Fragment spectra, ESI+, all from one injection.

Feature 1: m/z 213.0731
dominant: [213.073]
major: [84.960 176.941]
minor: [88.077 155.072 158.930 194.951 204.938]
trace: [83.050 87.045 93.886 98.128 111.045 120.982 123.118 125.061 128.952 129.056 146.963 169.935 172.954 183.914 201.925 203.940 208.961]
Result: Tentative composition C8H14NaO5+. This scan alone may not settle the call. Some main peaks are unassigned, so the spectrum may be mixed. Eluted at 69 s.

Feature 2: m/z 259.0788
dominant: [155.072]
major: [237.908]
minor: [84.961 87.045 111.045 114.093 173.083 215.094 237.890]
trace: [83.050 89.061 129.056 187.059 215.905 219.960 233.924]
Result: By mass alone: 89.061 C4H9O2+, 87.045 C4H7O2+. No formula scored well. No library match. Eluted at 68 s.

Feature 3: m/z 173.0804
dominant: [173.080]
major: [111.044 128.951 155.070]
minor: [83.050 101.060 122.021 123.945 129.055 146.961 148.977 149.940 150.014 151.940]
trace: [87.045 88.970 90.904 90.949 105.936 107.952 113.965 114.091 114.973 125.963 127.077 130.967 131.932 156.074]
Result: Tentative composition C8H13O4+. Eluted at 62 s.

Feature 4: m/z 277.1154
dominant: [277.116 [C12H18N2NaO4+ (precursor)]]
major: [88.076 [C4H10NO+]]
minor: [192.079]
trace: [84.961 149.025 [C8H5O3+] 155.072 173.082 [C8H13O4+] 213.926 215.904 237.910 250.054 253.884 254.913 267.884 272.898 272.925]
Result: [M+Na]+ of C12H18N2O4; a weak lead is Cc1ccc(NC(=O)OCCOCCO)cc1N or something close to it. Class: Benzene and substituted derivatives. This ion alone may not settle the call. Eluted at 70 s.

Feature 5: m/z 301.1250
dominant: [89.061]
major: [149.073 [C8H9N2O+] 151.089 [C8H11N2O+]]
minor: [84.961 100.077 [C5H10NO+] 102.092 [C5H12NO+] 283.178]
Result: Tentative composition C13H18N4NaO3+. This ion alone may not settle the call. Eluted at 75 s.

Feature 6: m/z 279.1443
dominant: [88.076 [C4H10NO+]]
minor: [149.023 [C8H5O3+] 192.080 219.076 [C11H11N2O3+ loss of C2H8N2]]
trace: [155.071 173.083 [C9H9N4+] 193.100 200.919 218.933 228.917 237.091 279.145 [C13H19N4O3+ (precursor)]]
Result: C13H19N4O3+; most likely C13H18N4O3 as [M+H]+. No structure assigned. Eluted at 64 s.

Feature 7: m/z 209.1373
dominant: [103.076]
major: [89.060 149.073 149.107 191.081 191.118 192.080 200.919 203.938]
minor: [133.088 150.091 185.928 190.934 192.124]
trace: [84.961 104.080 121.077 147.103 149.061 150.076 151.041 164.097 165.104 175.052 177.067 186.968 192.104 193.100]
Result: [M+H]+ of C9H20O5, probably COCCOCCOCCOCCO. Some main peaks are unassigned, so the spectrum may be mixed. Eluted at 73 s.

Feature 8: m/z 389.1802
dominant: [149.023 [C8H5O3+] 155.070]
major: [389.180 [C18H29O9+ (precursor)]]
minor: [111.044 [C6H7O2+] 167.034 [C8H7O4+] 173.081 [C8H13O4+] 217.110]
trace: [83.051 [C5H7O+] 127.077 129.056 156.074 345.161]
Result: Tentatively 1,4,7,14,17-pentaoxacyclotricosane-8,13,18,23-tetrone, O=C1CCCCC(=O)OCCOC(=O)CCCCC(=O)OCCOCCO1 (C18H28O9, [M+H]+). Eluted at 62 s.
Structure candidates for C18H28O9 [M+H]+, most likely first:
1,4,7,14,17-pentaoxacyclotricosane-8,13,18,23-tetrone, O=C1CCCCC(=O)OCCOC(=O)CCCCC(=O)OCCOCCO1 0.65
other 0.35

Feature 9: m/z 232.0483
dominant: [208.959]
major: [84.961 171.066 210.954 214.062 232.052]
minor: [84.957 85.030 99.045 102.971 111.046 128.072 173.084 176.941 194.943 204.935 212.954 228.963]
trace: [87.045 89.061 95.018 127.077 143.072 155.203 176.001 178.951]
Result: By mass alone: 111.046 C6H7O2+, 89.061 C4H9O2+, 87.045 C4H7O2+, 85.030 C4H5O2+. No formula scored well. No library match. Eluted at 71 s.

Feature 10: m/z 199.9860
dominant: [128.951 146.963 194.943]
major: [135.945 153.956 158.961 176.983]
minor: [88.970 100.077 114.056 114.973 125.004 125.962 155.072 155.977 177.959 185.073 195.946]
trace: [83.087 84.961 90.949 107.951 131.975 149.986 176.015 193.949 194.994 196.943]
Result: Reads as inorganic or metal-containing ion. Eluted at 67 s.

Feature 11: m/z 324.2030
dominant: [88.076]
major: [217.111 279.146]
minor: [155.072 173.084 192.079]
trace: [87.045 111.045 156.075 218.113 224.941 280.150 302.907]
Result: Precursor loses C2H7N to 279.146. By mass alone: 88.076 C4H10NO+. Candidate ion formulas, none certain: C14H30NO7+ (70% of fragment height). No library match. Eluted at 72 s.

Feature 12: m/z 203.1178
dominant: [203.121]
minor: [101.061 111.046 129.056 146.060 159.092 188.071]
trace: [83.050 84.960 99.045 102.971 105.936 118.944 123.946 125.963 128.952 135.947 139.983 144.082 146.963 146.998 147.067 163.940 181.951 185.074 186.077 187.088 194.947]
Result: By mass alone: 144.082 C10H10N+. No formula scored well. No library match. Eluted at 60 s.

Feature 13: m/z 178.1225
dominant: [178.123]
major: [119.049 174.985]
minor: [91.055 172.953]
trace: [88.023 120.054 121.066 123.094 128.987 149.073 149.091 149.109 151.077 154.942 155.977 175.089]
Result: Composition C11H16NO+; not identified further. Eluted at 67 s.

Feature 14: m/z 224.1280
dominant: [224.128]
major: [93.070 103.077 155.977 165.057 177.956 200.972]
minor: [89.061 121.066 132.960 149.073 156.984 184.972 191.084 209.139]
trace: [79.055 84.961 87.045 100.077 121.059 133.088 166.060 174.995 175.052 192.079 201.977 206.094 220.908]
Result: Tentative composition C12H18NO3+. This scan alone may not settle the call. Some main peaks are unassigned, so the spectrum may be mixed. Eluted at 70 s.

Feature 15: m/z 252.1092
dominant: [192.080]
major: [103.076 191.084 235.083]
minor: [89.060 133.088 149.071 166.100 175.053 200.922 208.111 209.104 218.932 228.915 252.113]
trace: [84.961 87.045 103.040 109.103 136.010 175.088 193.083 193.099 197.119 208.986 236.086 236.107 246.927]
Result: Tentative composition C10H14N5O3+. This scan alone may not settle the call. Some main peaks are unassigned, so the spectrum may be mixed. Eluted at 67 s.

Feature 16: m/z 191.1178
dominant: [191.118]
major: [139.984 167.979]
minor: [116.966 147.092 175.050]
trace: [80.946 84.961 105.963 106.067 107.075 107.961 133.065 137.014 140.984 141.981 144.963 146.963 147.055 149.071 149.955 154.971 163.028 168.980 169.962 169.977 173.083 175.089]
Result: Tentative composition C11H15N2O+. This scan alone may not settle the call. Some main peaks are unassigned, so the spectrum may be mixed. Eluted at 64 s.

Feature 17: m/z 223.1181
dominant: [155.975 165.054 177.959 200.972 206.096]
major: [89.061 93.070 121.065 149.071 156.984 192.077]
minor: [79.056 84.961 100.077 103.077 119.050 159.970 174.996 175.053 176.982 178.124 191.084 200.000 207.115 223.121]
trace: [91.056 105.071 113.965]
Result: Composition C9H19O6+; not identified further. This scan alone may not settle the call. Some main peaks are unassigned, so the spectrum may be mixed. Eluted at 73 s.

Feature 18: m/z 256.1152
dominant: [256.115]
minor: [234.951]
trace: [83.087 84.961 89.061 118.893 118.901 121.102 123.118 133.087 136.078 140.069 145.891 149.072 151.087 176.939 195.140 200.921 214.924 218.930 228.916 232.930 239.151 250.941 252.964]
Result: Composition C10H19NNaO5+; not identified further. This scan alone may not settle the call. Eluted at 63 s.

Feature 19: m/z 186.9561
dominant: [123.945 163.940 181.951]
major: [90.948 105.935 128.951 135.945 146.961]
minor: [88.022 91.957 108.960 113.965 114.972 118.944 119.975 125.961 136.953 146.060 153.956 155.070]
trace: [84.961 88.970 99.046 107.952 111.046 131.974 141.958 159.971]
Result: Reads as inorganic or metal-containing ion. Eluted at 62 s.

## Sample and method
Organism: Homo sapiens
Acquired on: Q Exactive
Study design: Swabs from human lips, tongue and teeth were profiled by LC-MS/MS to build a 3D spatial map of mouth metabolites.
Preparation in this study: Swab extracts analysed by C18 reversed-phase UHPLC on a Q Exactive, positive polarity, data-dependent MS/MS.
Material: mouth swab
Method: C18 RP-UHPLC, Q Exactive, positive mode
Project: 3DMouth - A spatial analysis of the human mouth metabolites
